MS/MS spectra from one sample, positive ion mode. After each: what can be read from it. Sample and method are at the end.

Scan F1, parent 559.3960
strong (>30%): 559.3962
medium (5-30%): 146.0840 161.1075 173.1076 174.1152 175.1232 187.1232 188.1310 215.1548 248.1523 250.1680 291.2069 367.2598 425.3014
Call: Low-mass fragments fit 173.1076 C11H13N2+, 161.1075 C10H13N2+. Formula candidates: C29H55N2O8+, score 0.82. If right, neutral C29H54N2O8, [M+H]+. Retention time: 7.2 min.

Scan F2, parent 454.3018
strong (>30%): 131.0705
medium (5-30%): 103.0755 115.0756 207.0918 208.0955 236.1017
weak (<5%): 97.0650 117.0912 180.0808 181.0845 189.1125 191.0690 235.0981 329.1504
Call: Best ion formula, uncertain: C21H44NO9+. (p = 0.66). Retention time: 7.3 min.

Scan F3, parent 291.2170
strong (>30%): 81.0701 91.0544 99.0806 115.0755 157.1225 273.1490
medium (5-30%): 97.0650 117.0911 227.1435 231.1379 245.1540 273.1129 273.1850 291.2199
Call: Likely formula C15H30O5 ([M+H]+, ion C15H31O5+). (p = 0.82). Retention time: 7.3 min.

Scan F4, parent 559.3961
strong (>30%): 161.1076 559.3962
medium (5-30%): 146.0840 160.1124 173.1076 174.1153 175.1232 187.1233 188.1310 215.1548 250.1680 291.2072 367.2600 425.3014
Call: Formula candidates: C29H55N2O8+, score 0.61. Under C29H55N2O8+: main product ions: 425.3014 C23H41N2O5+, 367.2600 C20H35N2O4+, 175.1232 C11H15N2+, 161.1076 C10H13N2+. Retention time: 7.3 min.

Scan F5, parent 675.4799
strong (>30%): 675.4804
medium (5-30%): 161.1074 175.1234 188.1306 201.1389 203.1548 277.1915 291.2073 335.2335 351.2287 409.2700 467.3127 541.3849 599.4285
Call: Low-mass fragments fit 161.1074 C10H13N2+. Retention time: 6.9 min.

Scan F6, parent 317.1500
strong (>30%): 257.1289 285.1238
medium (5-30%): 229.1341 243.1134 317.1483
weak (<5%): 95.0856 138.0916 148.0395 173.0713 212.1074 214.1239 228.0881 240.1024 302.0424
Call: Neutral losses: CH4O to 285.1238, C2H4O2 to 257.1289. Likely formula C17H20N2O4 ([M+H]+, ion C17H21N2O4+). (p = 0.84). Retention time: 7.0 min.

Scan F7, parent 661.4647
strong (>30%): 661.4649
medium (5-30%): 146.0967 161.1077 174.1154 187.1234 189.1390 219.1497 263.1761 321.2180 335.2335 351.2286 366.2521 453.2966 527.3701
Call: Low-mass fragments fit 161.1077 C10H13N2+, 146.0967 C10H12N+. Formula candidates: C35H61N6O6+, score 0.10. Retention time: 6.9 min.

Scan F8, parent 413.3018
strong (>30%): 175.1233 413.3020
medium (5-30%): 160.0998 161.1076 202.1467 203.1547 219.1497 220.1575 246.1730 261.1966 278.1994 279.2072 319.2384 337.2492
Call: Formula candidates: C22H41N2O5+, score 0.86. If right, neutral C22H40N2O5, [M+H]+. Under C22H41N2O5+: assigned ions: 337.2492 C19H33N2O3+, 175.1233 C11H15N2+, 161.1076 C10H13N2+. Retention time: 6.9 min.

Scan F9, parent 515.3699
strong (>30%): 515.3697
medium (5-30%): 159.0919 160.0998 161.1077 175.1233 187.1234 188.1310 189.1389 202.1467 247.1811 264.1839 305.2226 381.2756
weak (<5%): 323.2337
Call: Low-mass fragments fit 161.1077 C10H13N2+, 159.0919 C10H11N2+. Often a marker: 159.0919 (tryptophan immonium); isomers are possible. Formula candidates: C27H51N2O7+, score 0.57. Retention time: 6.9 min.

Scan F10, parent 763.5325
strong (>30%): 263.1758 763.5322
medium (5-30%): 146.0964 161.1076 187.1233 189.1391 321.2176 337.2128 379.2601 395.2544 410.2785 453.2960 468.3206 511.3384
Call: Low-mass fragments fit 161.1076 C10H13N2+, 146.0964 C10H12N+. Retention time: 7.3 min.

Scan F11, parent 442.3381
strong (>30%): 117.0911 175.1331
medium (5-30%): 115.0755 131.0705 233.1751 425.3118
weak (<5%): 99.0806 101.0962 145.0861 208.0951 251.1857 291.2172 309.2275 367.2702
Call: Main product ions: 233.1751 C12H25O4+, 175.1331 C9H19O3+, 117.0911 C6H13O2+. [M+NH4]+ of C21H44O8; best candidate, uncertain: PPG (7), CC(O)COC(C)COC(C)COC(C)COC(C)COC(C)COC(C)CO. Likely class: Organooxygen compounds. (p = 0.67). Retention time: 6.9 min.
Ranked candidates for C21H44O8 [M+NH4]+: 0.67 PPG (7), CC(O)COC(C)COC(C)COC(C)COC(C)COC(C)COC(C)CO; 0.04 CC(O)COCC(C)OCC(C)OCC(C)OCC(C)OCC(C)OCC(C)O; 0.29 something else

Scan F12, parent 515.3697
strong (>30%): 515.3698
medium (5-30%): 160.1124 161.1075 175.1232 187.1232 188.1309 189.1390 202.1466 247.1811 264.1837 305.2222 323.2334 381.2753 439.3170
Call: Low-mass fragments fit 161.1075 C10H13N2+, 160.1124 C11H14N+. Formula candidates: C27H51N2O7+, score 0.58. Retention time: 7.3 min.

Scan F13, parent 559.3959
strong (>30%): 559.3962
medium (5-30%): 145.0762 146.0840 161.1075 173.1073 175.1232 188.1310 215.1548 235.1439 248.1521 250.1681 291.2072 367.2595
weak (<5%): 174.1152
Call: Low-mass fragments fit 173.1073 C11H13N2+, 161.1075 C10H13N2+, 145.0762 C9H9N2+. Formula candidates: C29H55N2O8+, score 0.61. Retention time: 7.1 min.

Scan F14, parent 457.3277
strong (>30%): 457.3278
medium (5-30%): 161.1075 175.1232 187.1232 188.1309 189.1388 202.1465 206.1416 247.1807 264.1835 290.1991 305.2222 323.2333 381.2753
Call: Best ion formula, uncertain: C24H45N2O6+. (p = 0.51). Retention time: 6.9 min.

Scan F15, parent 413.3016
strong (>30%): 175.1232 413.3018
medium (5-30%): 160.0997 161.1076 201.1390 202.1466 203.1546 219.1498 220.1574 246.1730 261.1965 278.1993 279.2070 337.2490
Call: Low-mass fragments fit 161.1076 C10H13N2+. Formula candidates: C22H41N2O5+, score 0.89. If right, neutral C22H40N2O5, [M+H]+. Retention time: 7.0 min.

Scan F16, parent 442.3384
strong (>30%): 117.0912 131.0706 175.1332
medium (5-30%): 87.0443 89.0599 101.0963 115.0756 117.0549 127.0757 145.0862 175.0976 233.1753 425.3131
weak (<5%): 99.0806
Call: [M+NH4]+ of C21H44O8; a weak lead is PPG (7), CC(O)COC(C)COC(C)COC(C)COC(C)COC(C)COC(C)CO or something close to it. Likely class: Organooxygen compounds. (p = 0.67). Retention time: 6.8 min.
Ranked candidates for C21H44O8 [M+NH4]+: 0.26 PPG (7), CC(O)COC(C)COC(C)COC(C)COC(C)COC(C)COC(C)CO; 0.16 OCCCOCCCOCCCOCCCOCCCOCCCOCCCO; 0.58 something else

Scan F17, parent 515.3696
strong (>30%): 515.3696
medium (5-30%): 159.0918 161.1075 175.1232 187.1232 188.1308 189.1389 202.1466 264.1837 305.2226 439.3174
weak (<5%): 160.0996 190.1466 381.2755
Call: Low-mass fragments fit 161.1075 C10H13N2+, 159.0918 C10H11N2+. Often a marker: 159.0918 (tryptophan immonium); isomers are possible. Formula candidates: C27H51N2O7+, score 0.62. Retention time: 7.0 min.

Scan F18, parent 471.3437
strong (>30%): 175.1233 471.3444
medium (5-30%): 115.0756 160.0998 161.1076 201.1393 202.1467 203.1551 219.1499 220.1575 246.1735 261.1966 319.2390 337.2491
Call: Low-mass fragments fit 161.1076 C10H13N2+, 115.0756 C6H11O2+. Formula candidates: C25H47N2O6+, score 0.35. Retention time: 7.3 min.

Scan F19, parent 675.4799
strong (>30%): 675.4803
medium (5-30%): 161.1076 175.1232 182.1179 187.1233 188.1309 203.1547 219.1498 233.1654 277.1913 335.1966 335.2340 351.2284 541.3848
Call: Low-mass fragments fit 161.1076 C10H13N2+. Formula candidates: C35H67N2O10+, score 0.18. Retention time: 7.2 min.

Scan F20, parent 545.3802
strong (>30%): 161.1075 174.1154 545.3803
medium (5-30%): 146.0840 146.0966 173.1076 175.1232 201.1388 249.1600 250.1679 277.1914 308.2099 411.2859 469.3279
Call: Fragments: 173.1076 C11H13N2+, 161.1075 C10H13N2+. Best ion formula, uncertain: C28H53N2O8+. (p = 0.59). Retention time: 7.2 min.

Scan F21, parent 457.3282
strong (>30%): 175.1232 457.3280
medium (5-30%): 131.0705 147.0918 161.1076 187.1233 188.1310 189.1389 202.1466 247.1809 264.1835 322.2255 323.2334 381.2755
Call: Main product ions: 381.2755 C21H37N2O4+, 323.2334 C18H31N2O3+, 189.1389 C12H17N2+, 175.1232 C11H15N2+, 161.1076 C10H13N2+, 131.0705 C6H11O3+. Best ion formula, uncertain: C24H45N2O6+. (p = 0.51). Retention time: 7.2 min.

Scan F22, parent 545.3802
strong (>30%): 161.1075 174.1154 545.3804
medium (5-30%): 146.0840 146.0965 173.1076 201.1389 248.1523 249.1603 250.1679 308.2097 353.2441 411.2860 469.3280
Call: Fragments: 173.1076 C11H13N2+, 161.1075 C10H13N2+. Best ion formula, uncertain: C28H53N2O8+. (p = 0.59). Retention time: 7.0 min.

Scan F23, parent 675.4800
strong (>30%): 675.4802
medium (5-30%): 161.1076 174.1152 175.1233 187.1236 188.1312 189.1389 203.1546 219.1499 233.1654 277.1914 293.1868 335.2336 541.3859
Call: Low-mass fragments fit 161.1076 C10H13N2+. Retention time: 7.3 min.

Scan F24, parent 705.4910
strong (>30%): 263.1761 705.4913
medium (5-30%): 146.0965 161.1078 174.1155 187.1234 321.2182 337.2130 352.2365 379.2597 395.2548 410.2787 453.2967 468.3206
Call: Low-mass fragments fit 161.1078 C10H13N2+, 146.0965 C10H12N+. Retention time: 6.8 min.

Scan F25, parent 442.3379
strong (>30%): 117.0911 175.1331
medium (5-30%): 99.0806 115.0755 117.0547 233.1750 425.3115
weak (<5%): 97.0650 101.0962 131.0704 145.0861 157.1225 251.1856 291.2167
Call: Fragment formulas: 233.1750 C12H25O4+, 175.1331 C9H19O3+, 117.0911 C6H13O2+. [M+NH4]+ of C21H44O8; best candidate, uncertain: PPG (7), CC(O)COC(C)COC(C)COC(C)COC(C)COC(C)COC(C)CO. (p = 0.67). Retention time: 7.0 min.
Ranked candidates for C21H44O8 [M+NH4]+: 0.67 PPG (7), CC(O)COC(C)COC(C)COC(C)COC(C)COC(C)COC(C)CO; 0.04 CC(O)COCC(C)OCC(C)OCC(C)OCC(C)OCC(C)OCC(C)O; 0.29 something else

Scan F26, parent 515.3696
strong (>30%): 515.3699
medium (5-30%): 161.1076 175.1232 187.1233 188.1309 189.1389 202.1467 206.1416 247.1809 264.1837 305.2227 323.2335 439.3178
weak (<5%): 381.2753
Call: Low-mass fragments fit 161.1076 C10H13N2+. Formula candidates: C27H51N2O7+, score 0.65. Retention time: 7.2 min.

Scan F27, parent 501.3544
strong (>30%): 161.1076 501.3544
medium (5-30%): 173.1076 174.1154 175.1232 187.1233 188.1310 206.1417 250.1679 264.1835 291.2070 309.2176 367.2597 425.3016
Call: Formula candidates: C26H49N2O7+, score 0.52. Under C26H49N2O7+: fragment formulas: 425.3016 C23H41N2O5+, 367.2597 C20H35N2O4+, 309.2176 C17H29N2O3+, 187.1233 C12H15N2+, 175.1232 C11H15N2+, 161.1076 C10H13N2+. Retention time: 6.9 min.

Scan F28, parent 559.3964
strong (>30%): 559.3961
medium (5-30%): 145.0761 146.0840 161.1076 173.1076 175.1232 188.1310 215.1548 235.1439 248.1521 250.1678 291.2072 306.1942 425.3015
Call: Best ion formula, uncertain: C27H57O11+. What was isolated is the M+2 isotope of that ion. Retention time: 6.9 min.

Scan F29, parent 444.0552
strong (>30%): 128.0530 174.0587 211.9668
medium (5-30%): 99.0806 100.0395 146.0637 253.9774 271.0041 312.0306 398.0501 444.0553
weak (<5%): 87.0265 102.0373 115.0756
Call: Neutral losses: CH2O2 to 398.0501. Fragments: 174.0587 C7H12NO2S+, 128.0530 C6H10NS+. [M+H]+ of C18H19Cl2N3O4S, probably Cc1onc(-c2c(Cl)cccc2Cl)c1C(=O)NCC1NC(C(=O)O)C(C)(C)S1. (p = 0.73). Retention time: 7.3 min.
Ranked candidates for C18H19Cl2N3O4S [M+H]+: 0.73 Cc1onc(-c2c(Cl)cccc2Cl)c1C(=O)NCC1NC(C(=O)O)C(C)(C)S1; 0.27 something else

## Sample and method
Source given for the study: environmental samples
Instrument: Q Exactive
Preparation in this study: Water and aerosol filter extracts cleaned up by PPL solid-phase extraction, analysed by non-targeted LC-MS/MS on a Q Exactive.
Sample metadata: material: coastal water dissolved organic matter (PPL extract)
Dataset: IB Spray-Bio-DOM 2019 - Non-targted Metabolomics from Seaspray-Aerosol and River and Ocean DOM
